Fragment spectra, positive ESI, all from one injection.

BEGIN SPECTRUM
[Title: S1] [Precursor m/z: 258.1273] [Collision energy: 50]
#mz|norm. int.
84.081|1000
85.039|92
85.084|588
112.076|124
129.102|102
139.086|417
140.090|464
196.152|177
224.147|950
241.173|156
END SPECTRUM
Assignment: Composition C10H17N4O4+; not identified further. The selected precursor is its M+1 isotope peak. The spectrum may be mixed. tR 794 s.

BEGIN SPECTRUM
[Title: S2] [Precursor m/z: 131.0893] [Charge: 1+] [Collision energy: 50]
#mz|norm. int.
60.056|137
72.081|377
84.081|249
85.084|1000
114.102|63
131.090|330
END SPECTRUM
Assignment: Composition C6H12NO2+; not identified further. The selected precursor is its M+1 isotope peak. The spectrum may be mixed. tR 794 s.

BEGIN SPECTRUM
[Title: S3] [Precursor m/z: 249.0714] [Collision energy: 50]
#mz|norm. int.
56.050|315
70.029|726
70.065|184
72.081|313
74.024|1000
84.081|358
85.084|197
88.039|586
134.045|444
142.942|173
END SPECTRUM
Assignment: Tentatively Aspartyl-Aspartate, NC(CC(=O)O)C(=O)NC(CC(=O)O)C(=O)O or a related isomer (C8H12N2O7, [M+H]+). Likely class: Carboxylic acids and derivatives. tR 794 s.
Candidates for C8H12N2O7 [M+H]+, with the chance of each: Aspartyl-Aspartate, NC(CC(=O)O)C(=O)NC(CC(=O)O)C(=O)O (55%) | 2-((S)-3-Amino-3-carboxypropanamido)succinic acid, NC(CC(=O)NC(CC(=O)O)C(=O)O)C(=O)O (4%) | NC(CC(=O)OC(=O)C(N)CC(=O)O)C(=O)O (3%) | other (38%)
Annotated peaks: 134.045 C4H8NO4+ | 88.039 C3H6NO2+ | 84.081 C5H10N+ | 74.024 C2H4NO2+ | 72.081 C4H10N+ | 70.065 C4H8N+ | 70.029 C3H4NO+ | 56.050 C3H6N+

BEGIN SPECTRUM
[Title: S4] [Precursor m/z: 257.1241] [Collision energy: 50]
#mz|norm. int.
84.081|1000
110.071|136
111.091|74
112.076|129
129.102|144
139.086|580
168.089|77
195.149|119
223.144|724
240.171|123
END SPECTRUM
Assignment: Ion C10H17N4O4+, likely [M+H]+ of C10H16N4O4; structure open. Likely class: Carboxylic acids and derivatives. A better scan would help confirm this. The spectrum may be mixed. tR 794 s.
Candidates for C10H16N4O4 [M+H]+, with the chance of each: Thr-His, CC(O)C(N)C(=O)NC(Cc1cnc[nH]1)C(=O)O (21%) | other (79%)
Annotated peaks: 139.086 C7H11N2O+ | 129.102 C6H13N2O+ | 112.076 C6H10NO+ | 111.091 C6H11N2+ | 110.071 C5H8N3+ | 84.081 C5H10N+

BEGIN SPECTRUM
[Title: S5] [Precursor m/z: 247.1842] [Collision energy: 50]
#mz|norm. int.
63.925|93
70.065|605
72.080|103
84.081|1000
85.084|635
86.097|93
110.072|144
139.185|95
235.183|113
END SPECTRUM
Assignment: Ion C11H24N3O3+, likely [M+H]+ of C11H23N3O3; structure open. Likely class: Carboxylic acids and derivatives. The selected precursor is its M+1 isotope peak. tR 794 s.

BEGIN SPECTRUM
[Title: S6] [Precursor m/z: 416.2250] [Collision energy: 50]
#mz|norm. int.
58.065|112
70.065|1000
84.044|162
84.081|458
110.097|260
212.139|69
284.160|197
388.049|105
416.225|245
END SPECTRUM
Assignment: Ion C16H30N7O6+, likely [M+H]+ of C16H29N7O6; structure open. Likely class: Polypeptides. A better scan would help confirm this. The spectrum may be mixed. tR 794 s.
Annotated peaks: 416.225 C16H30N7O6+ precursor | 284.160 C13H22N3O4+ | 212.139 C10H18N3O2+ | 110.097 C7H12N+ | 84.081 C5H10N+ | 84.044 C4H6NO+ | 70.065 C4H8N+ | 58.065 C3H8N+

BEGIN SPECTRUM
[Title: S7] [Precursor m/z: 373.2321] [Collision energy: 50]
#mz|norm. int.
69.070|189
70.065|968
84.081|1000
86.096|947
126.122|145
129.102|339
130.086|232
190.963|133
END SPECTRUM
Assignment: Ranked ion formulas (unconfirmed): C18H33N2O6+ (score 0.51, explains 86%). Top candidate: [M+H]+ of C18H32N2O6. Under C18H33N2O6+: fragment formulas: 130.086 C6H12NO2+, 129.102 C6H13N2O+, 86.096 C5H12N+, 84.081 C5H10N+, 70.065 C4H8N+, 69.070 C5H9+. tR 794 s.

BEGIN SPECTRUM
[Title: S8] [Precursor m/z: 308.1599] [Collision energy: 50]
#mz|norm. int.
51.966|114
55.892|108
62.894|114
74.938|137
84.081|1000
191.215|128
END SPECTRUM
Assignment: Best ion formula, uncertain: C15H22N3O4+. A better scan would help confirm this. tR 795 s.
Annotated peaks: 84.081 C5H10N+

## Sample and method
Source: Escherichia coli
MS platform: Thermo Orbitrap Exploris 240
Strain: clinical isolate
Time: 0 h
Dose: 4x MIC
Material: culture supernatant
Dataset: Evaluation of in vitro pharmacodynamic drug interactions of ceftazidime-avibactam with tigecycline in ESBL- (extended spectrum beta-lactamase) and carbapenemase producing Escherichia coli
